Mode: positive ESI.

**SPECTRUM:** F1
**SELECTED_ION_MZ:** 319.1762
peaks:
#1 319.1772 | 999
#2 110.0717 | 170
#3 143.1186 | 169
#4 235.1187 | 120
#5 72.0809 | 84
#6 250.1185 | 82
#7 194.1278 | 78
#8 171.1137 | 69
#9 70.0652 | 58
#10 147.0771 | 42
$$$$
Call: Ranked ion formulas (unconfirmed): C16H23N4O3+ (100% of fragment height). If right, neutral C16H22N4O3, [M+H]+. If C16H23N4O3+: peaks explained: 250.1185 C12H16N3O3+, 235.1187 C11H15N4O2+, 194.1278 C10H16N3O+, 171.1137 C8H15N2O2+, 147.0771 C5H11N2O3+, 143.1186 C7H15N2O+, 110.0717 C5H8N3+, 72.0809 C4H10N+, 70.0652 C4H8N+. RT 315 s.

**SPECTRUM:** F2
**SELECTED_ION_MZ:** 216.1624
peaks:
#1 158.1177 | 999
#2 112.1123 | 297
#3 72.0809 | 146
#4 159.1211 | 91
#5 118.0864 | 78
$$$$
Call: Unassigned. RT 297 s.

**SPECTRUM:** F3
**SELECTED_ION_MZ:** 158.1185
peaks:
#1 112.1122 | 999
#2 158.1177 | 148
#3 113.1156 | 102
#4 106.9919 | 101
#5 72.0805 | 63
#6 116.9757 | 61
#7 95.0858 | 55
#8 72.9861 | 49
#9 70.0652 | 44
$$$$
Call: Ion C8H16NO2+, likely [M+H]+ of C8H15NO2; structure open. Class: Carboxylic acids and derivatives. RT 287 s.
Peaks:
  70.0652: C4H8N+ (loss of C4H8O2)
  72.0805: C4H10N+ (loss of C4H6O2)
  95.0858: C7H11+ (loss of CH5NO2)
  112.1122: C7H14N+ (loss of CH2O2)
  158.1177: C8H16NO2+ (precursor)

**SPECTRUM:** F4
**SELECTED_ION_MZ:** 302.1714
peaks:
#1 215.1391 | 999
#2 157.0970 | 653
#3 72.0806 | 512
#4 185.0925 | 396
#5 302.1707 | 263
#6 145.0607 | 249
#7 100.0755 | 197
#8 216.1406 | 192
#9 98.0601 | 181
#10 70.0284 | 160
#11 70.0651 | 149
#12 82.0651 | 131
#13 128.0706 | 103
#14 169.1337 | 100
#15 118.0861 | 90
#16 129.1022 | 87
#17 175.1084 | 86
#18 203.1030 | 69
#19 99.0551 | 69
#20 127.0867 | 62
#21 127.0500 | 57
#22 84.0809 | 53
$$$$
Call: Tentative composition C13H24N3O5+. RT 316 s.
Peaks:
  70.0284: C3H4NO+
  70.0651: C4H8N+
  72.0806: C4H10N+
  82.0651: C5H8N+
  84.0809: C5H10N+
  98.0601: C5H8NO+
  99.0551: C4H7N2O+
  100.0755: C5H10NO+
  118.0861: C5H12NO2+ (loss of C8H12N2O3)
  127.0500: C5H7N2O2+ (loss of C8H17NO3)
  127.0867: C6H11N2O+ (loss of C7H13NO4)
  128.0706: C6H10NO2+ (loss of C7H14N2O3)
  129.1022: C6H13N2O+ (loss of C7H11NO4)
  145.0607: C5H9N2O3+ (loss of C8H15NO2)
  157.0970: C7H13N2O2+ (loss of C6H11NO3)
  169.1337: C9H17N2O+ (loss of C4H7NO4)
  175.1084: C7H15N2O3+ (loss of C6H9NO2)
  185.0925: C8H13N2O3+ (loss of C5H11NO2)
  203.1030: C8H15N2O4+ (loss of C5H9NO)
  215.1391: C10H19N2O3+ (loss of C3H5NO2)
  302.1707: C13H24N3O5+ (precursor)

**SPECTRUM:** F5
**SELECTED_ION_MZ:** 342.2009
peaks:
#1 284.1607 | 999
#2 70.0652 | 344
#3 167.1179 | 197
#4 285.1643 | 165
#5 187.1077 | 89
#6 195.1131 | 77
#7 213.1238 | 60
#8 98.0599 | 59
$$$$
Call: Ion C16H28N3O5+, likely [M+H]+ of C16H27N3O5; structure open. RT 289 s.
Peaks:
  70.0652: C4H8N+
  98.0599: C5H8NO+
  167.1179: C9H15N2O+ (loss of C7H13NO4)
  187.1077: C8H15N2O3+ (loss of C8H13NO2)
  195.1131: C10H15N2O2+ (loss of C6H13NO3)
  213.1238: C10H17N2O3+ (loss of C6H11NO2)
  284.1607: C13H22N3O4+ (loss of C3H6O)

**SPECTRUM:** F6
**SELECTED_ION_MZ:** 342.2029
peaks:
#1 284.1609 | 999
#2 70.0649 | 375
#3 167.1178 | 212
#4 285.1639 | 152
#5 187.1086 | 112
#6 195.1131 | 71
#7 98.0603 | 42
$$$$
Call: Ion C16H28N3O5+, likely [M+H]+ of C16H27N3O5; structure open. RT 292 s.
Peaks:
  70.0649: C4H8N+
  98.0603: C5H8NO+
  167.1178: C9H15N2O+ (loss of C7H13NO4)
  187.1086: C8H15N2O3+ (loss of C8H13NO2)
  195.1131: C10H15N2O2+ (loss of C6H13NO3)
  284.1609: C13H22N3O4+ (loss of C3H6O)

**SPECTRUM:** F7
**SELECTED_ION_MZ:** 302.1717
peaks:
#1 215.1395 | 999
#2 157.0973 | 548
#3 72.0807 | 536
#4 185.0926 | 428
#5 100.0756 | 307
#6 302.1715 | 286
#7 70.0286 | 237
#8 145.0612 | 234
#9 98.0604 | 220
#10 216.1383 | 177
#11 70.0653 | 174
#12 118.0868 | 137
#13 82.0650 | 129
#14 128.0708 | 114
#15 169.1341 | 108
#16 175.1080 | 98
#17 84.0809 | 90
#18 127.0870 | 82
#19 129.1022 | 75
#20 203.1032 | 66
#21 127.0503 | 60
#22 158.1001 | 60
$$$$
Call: Tentative composition C13H24N3O5+. RT 313 s.
Peaks:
  70.0286: C3H4NO+
  70.0653: C4H8N+
  72.0807: C4H10N+
  82.0650: C5H8N+
  84.0809: C5H10N+
  98.0604: C5H8NO+
  100.0756: C5H10NO+
  118.0868: C5H12NO2+ (loss of C8H12N2O3)
  127.0503: C5H7N2O2+ (loss of C8H17NO3)
  127.0870: C6H11N2O+ (loss of C7H13NO4)
  128.0708: C6H10NO2+ (loss of C7H14N2O3)
  129.1022: C6H13N2O+ (loss of C7H11NO4)
  145.0612: C5H9N2O3+ (loss of C8H15NO2)
  157.0973: C7H13N2O2+ (loss of C6H11NO3)
  169.1341: C9H17N2O+ (loss of C4H7NO4)
  175.1080: C7H15N2O3+ (loss of C6H9NO2)
  185.0926: C8H13N2O3+ (loss of C5H11NO2)
  203.1032: C8H15N2O4+ (loss of C5H9NO)
  215.1395: C10H19N2O3+ (loss of C3H5NO2)
  302.1715: C13H24N3O5+ (precursor)

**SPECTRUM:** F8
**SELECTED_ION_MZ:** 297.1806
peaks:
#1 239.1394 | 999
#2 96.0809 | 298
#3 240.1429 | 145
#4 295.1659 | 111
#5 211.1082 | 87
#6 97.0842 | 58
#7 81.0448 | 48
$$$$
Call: Ranked ion formulas (unconfirmed): C15H25N2O4+ (79% of fragment height). If right, neutral C15H24N2O4, [M+H]+. If C15H25N2O4+: peaks explained: 239.1394 C12H19N2O3+, 211.1082 C10H15N2O3+, 96.0809 C6H10N+, 81.0448 C4H5N2+. RT 315 s.

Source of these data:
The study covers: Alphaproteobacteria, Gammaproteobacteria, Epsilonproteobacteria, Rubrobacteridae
MS platform: maXis
Preparation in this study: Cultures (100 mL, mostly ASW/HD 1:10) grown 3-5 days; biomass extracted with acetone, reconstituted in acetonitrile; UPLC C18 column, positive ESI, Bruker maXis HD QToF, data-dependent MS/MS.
Extract: acetone extract of biomass
Method: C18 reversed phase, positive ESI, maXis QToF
Material: bacterial cells
Study: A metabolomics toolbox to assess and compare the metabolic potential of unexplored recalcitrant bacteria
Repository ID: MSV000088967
